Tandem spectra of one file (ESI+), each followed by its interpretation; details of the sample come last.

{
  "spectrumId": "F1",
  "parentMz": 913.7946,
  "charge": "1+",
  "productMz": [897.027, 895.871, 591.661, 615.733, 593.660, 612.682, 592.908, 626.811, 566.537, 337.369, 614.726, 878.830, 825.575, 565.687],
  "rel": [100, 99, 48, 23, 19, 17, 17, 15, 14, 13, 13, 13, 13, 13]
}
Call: Ion formula probably C57H105N2O6+. Another ion of the same compound would help confirm this. Elutes at 27.3 min.

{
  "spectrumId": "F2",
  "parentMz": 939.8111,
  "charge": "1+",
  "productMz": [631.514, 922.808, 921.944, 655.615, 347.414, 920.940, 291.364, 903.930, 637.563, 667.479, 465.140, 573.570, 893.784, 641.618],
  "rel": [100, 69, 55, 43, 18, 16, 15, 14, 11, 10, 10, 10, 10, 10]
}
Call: Ion formula probably C59H107N2O6+. Another ion of the same compound would help confirm this. (p = 0.76). Elutes at 27.4 min.
Peak formulas, by exact mass: m/z 922.808 C59H106N2O5+•; m/z 655.615 C43H79N2O2+; m/z 641.618 C39H81N2O4+; m/z 631.514 C39H69NO5+•; m/z 573.570 C38H73N2O+

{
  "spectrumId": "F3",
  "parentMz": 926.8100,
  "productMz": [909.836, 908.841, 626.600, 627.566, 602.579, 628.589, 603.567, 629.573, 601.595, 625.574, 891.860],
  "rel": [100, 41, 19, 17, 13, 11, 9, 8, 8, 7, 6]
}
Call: Ion formula probably C59H106NO6+. The selected precursor is its M+2 isotope peak. Elutes at 27.5 min.

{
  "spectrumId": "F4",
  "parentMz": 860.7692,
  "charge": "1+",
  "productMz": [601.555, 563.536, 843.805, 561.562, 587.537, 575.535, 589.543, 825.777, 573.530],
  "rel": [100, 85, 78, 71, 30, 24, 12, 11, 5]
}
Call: The ion is C54H102NO6+. A better scan would help confirm this. Elutes at 27.5 min.

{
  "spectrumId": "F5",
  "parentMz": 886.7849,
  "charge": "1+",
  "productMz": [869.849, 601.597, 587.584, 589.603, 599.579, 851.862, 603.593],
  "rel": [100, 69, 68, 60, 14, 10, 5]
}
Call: The ion is C56H104NO6+. A better scan would help confirm this. Elutes at 27.5 min.

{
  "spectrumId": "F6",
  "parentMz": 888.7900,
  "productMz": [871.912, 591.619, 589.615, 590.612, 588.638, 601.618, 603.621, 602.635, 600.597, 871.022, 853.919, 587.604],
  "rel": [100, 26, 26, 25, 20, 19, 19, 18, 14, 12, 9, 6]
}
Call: The ion is C56H104NO6+. The selected precursor is its M+2 isotope peak. Elutes at 27.6 min.

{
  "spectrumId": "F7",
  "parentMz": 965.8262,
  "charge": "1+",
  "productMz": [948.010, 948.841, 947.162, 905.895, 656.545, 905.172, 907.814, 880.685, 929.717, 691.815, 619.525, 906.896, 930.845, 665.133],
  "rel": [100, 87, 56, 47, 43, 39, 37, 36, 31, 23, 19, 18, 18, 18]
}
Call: Ion formula probably C61H109N2O6+. Another ion of the same compound would help confirm this. Elutes at 27.6 min.

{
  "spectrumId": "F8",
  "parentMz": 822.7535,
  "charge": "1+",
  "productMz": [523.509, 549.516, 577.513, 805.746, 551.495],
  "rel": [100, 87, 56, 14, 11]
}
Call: Ion formula probably C51H100NO6+. A better scan would help confirm this. Elutes at 27.7 min.

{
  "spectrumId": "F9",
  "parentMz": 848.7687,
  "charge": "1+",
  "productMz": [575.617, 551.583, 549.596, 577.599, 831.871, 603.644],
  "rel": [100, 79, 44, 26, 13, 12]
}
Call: Ion formula probably C53H102NO6+. A better scan would help confirm this. Elutes at 27.8 min.

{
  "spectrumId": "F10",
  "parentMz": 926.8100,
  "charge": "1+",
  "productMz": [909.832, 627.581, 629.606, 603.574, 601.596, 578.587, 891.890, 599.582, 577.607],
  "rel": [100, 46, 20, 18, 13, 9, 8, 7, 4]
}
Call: Ion formula probably C59H106NO6+. The selected precursor is its M+2 isotope peak. Elutes at 27.8 min.

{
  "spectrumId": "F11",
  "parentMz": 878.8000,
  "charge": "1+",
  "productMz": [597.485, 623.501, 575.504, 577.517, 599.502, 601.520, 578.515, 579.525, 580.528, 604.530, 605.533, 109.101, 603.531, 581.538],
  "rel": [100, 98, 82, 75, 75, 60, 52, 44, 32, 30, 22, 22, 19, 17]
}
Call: Fragments with one fitting formula: 109.101 C8H13+. Elutes at 27.8 min.

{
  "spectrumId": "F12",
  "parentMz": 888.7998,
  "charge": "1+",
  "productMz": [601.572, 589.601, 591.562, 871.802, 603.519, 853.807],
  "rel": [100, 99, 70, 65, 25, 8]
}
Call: Ion formula probably C56H106NO6+. Elutes at 27.9 min.

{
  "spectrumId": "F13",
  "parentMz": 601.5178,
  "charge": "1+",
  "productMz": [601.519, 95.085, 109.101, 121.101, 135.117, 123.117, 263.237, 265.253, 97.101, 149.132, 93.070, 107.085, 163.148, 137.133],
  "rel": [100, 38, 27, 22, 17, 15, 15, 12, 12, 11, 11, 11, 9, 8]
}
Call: Ion formula probably C39H69O4+. (p = 0.85). Elutes at 27.9 min.
Peak formulas, by exact mass: m/z 601.519 precursor; m/z 265.253 C18H33O+; m/z 263.237 C18H31O+; m/z 163.148 C12H19+; m/z 149.132 C11H17+; m/z 137.133 C10H17+; m/z 135.117 C10H15+; m/z 123.117 C9H15+; m/z 121.101 C9H13+; m/z 109.101 C8H13+; m/z 107.085 C8H11+; m/z 97.101 C7H13+; m/z 95.085 C7H11+; m/z 93.070 C7H9+

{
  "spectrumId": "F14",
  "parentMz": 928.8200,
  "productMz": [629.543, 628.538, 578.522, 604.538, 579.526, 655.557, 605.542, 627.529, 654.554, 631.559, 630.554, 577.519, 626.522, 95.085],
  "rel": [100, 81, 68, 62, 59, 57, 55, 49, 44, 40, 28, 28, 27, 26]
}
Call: The ion is C59H108NO6+. The selected precursor is its M+2 isotope peak. Elutes at 28.0 min.

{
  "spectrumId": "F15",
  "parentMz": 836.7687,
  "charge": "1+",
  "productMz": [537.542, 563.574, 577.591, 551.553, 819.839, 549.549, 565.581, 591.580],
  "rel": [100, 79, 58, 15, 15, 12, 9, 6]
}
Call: Ion formula probably C52H102NO6+. A better scan would help confirm this. (p = 0.70). Elutes at 28.0 min.
Peak formulas, by exact mass: m/z 577.591 C39H77O2+; m/z 563.574 C38H75O2+

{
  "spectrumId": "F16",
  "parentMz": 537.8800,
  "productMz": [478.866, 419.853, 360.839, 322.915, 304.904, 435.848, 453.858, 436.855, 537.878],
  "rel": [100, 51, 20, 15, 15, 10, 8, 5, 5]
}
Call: Reads as inorganic or metal-containing ion. (p = 0.80). Elutes at 28.1 min.

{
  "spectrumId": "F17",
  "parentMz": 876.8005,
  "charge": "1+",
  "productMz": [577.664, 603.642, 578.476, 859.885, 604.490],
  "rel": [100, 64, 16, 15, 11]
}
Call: Likely formula C55H102O6 ([M+NH4]+, ion C55H106NO6+). A better scan would help confirm this. (p = 0.93). Elutes at 28.1 min.
Peak formulas, by exact mass: m/z 603.642 C42H83O+; m/z 578.476 C35H64NO5+; m/z 577.664 C41H85+

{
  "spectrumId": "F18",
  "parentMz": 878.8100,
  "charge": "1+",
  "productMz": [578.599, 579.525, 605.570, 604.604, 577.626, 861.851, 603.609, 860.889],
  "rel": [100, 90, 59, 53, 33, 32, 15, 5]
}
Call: Ion formula probably C55H106NO6+. The selected precursor is its M+2 isotope peak. (p = 0.62). Elutes at 28.2 min.

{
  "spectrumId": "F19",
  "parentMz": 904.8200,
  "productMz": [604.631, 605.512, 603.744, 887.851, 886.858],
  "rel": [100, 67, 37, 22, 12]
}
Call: Ion formula probably C57H108NO6+. The selected precursor is its M+2 isotope peak. Elutes at 28.2 min.

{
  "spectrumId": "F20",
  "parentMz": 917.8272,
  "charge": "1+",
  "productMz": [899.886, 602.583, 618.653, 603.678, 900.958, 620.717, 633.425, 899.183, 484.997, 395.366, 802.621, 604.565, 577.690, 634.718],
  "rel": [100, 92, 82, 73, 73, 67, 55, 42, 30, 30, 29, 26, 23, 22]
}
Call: Ion formula probably C57H109N2O6+. Another ion of the same compound would help confirm this. Elutes at 28.2 min.

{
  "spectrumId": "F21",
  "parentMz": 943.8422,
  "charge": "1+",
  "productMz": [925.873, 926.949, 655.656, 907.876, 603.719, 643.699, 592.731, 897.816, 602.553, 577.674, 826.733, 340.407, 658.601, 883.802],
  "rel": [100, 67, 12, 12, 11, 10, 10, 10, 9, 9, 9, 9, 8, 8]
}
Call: Ion formula probably C59H111N2O6+. Another ion of the same compound would help confirm this. Elutes at 28.2 min.

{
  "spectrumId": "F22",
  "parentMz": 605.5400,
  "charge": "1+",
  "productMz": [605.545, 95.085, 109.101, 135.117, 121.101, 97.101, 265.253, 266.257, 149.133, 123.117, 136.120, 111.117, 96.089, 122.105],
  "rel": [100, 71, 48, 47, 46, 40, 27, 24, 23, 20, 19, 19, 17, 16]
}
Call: Ion formula probably C39H71O4+. Elutes at 28.2 min.

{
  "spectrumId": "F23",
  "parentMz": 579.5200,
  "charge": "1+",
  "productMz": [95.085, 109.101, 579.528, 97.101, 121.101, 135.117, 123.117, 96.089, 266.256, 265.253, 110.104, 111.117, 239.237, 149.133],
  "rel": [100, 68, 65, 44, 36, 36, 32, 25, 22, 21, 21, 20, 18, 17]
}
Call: Fragments with one fitting formula: 149.133 C11H17+, 135.117 C10H15+, 123.117 C9H15+, 121.101 C9H13+, 111.117 C8H15+, 109.101 C8H13+, 97.101 C7H13+, 95.085 C7H11+. Elutes at 28.3 min.

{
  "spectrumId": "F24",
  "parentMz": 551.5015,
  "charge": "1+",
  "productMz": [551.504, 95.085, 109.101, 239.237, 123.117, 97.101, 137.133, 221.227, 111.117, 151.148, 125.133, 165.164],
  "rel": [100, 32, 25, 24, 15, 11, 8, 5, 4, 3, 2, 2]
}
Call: The ion is C35H67O4+. Likely class: Glycerolipids. (p = 1.00). Elutes at 28.3 min.
Peak formulas, by exact mass: m/z 551.504 precursor; m/z 239.237 C16H31O+; m/z 221.227 C16H29+; m/z 165.164 C12H21+; m/z 151.148 C11H19+; m/z 137.133 C10H17+; m/z 125.133 C9H17+; m/z 123.117 C9H15+; m/z 111.117 C8H15+; m/z 109.101 C8H13+; m/z 97.101 C7H13+; m/z 95.085 C7H11+

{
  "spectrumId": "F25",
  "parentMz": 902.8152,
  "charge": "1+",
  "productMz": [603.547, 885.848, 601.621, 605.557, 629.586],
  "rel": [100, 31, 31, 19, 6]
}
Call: Ion formula probably C57H108NO6+. Elutes at 28.3 min.

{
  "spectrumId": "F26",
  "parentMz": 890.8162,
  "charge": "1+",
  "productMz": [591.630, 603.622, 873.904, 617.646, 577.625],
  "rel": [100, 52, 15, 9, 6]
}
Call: The ion is C56H108NO6+. Likely class: Glycerolipids. A better scan would help confirm this. (p = 0.98). Elutes at 28.4 min.

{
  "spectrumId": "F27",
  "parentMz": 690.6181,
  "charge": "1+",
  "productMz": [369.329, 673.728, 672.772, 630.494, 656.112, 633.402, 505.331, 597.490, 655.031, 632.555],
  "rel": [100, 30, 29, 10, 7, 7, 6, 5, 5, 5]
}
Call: Ion formula probably C47H80NO2+. A better scan would help confirm this. Some main peaks are unassigned, so the spectrum may be mixed. Elutes at 28.4 min.

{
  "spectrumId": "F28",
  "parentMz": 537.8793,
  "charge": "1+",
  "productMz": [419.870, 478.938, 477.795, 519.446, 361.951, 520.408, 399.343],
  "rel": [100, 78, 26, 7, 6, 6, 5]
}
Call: Reads as inorganic or metal-containing ion. A better scan would help confirm this. (p = 0.78). Elutes at 28.4 min.

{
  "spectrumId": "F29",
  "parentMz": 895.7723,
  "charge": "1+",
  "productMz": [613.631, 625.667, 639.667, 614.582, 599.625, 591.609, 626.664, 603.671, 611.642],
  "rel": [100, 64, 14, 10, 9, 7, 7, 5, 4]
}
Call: The ion is C56H104NaO6+. A better scan would help confirm this. Elutes at 28.5 min.

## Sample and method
Source: Homo sapiens
MS platform: LTQ Velos ETD
Study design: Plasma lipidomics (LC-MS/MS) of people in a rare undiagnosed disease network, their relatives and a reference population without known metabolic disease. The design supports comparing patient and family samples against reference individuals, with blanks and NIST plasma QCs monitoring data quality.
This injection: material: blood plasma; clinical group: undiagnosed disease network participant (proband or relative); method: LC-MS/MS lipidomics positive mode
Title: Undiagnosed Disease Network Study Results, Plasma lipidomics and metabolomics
